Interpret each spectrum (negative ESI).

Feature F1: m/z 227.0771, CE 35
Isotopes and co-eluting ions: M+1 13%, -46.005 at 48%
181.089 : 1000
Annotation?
Composition C7H15O8-; not identified further. A better scan would help confirm this. Some main peaks are unassigned, so the spectrum may be mixed. Retention 1373 s.

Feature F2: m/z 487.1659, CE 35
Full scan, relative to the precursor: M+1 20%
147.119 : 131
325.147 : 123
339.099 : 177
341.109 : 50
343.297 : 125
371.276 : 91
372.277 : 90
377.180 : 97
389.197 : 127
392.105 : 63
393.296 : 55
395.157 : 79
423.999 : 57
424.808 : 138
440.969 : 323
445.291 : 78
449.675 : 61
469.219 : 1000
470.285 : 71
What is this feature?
Tentative composition C18H31O15-. Some main peaks are unassigned, so the spectrum may be mixed. Retention 1378 s.

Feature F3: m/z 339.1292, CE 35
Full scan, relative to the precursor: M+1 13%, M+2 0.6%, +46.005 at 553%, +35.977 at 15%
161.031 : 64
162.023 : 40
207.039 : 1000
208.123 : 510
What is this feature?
Tentative composition C13H23O10-. A better scan would help confirm this. Some main peaks are unassigned, so the spectrum may be mixed. Retention 1391 s.

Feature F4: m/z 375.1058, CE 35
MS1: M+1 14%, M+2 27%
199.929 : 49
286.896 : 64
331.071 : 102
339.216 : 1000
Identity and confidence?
Tentative composition C13H24ClO10-. Another ion of the same compound would help confirm this. Some main peaks are unassigned, so the spectrum may be mixed. Retention 1393 s.

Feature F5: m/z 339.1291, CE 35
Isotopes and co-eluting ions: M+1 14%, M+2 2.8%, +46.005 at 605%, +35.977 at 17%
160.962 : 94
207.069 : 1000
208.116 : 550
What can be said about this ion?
Tentative composition C13H23O10-. A better scan would help confirm this. Some main peaks are unassigned, so the spectrum may be mixed. Retention 1394 s.

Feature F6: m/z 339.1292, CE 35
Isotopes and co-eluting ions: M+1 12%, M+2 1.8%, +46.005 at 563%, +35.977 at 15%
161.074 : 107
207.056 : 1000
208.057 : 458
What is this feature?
Tentative composition C13H23O10-. A better scan would help confirm this. Some main peaks are unassigned, so the spectrum may be mixed. Retention 1396 s.

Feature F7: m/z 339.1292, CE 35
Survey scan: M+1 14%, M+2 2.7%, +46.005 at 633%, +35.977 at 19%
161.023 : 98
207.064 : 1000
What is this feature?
Tentative composition C13H23O10-. A better scan would help confirm this. Retention 1398 s.

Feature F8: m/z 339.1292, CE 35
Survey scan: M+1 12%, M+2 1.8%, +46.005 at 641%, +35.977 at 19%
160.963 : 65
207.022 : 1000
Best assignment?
Tentative composition C13H23O10-. A better scan would help confirm this. Some main peaks are unassigned, so the spectrum may be mixed. Retention 1400 s.

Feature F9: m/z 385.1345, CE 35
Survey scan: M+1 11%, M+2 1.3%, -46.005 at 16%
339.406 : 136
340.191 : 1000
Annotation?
Tentative composition C14H25O12-. Another ion of the same compound would help confirm this. Some main peaks are unassigned, so the spectrum may be mixed. Retention 1400 s.

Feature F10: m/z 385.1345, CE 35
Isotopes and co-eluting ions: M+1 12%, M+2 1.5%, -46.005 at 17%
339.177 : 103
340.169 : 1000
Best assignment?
Tentative composition C14H25O12-. Another ion of the same compound would help confirm this. Some main peaks are unassigned, so the spectrum may be mixed. Retention 1403 s.

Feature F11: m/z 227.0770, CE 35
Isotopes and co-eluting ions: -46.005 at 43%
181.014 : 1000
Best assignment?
Composition C7H15O8-; not identified further. Another ion of the same compound would help confirm this. Some main peaks are unassigned, so the spectrum may be mixed. Retention 1406 s.

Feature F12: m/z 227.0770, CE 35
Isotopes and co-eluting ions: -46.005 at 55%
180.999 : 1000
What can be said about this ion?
Composition C7H15O8-; not identified further. Another ion of the same compound would help confirm this. Some main peaks are unassigned, so the spectrum may be mixed. Retention 1408 s.

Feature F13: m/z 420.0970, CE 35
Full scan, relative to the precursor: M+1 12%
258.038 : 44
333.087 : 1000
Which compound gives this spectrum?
Candidate ion formulas, none certain: C16H22NO10S- (79% of fragment height). Top candidate: [M-H]- of C16H23NO10S. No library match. Retention 1409 s.

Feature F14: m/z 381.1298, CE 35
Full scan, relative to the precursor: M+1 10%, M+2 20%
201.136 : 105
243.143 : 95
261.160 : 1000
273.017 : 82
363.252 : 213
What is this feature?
Candidate ion formulas, none certain: C17H21N2O8- (44% of fragment height). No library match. Retention 1434 s.

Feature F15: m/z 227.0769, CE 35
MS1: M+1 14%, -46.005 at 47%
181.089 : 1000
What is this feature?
Tentative composition C7H15O8-. Another ion of the same compound would help confirm this. Some main peaks are unassigned, so the spectrum may be mixed. Retention 1444 s.

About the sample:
Listed for the study as a whole: Petroselinum crispum, blank sample
Mass spectrometer: LTQ-FT (Thermo Fisher Scientific)
Sample: tissue: root; organism: Petroselinum crispum; cultivar: Paramount
Dataset: LC-MS analysis of parsley
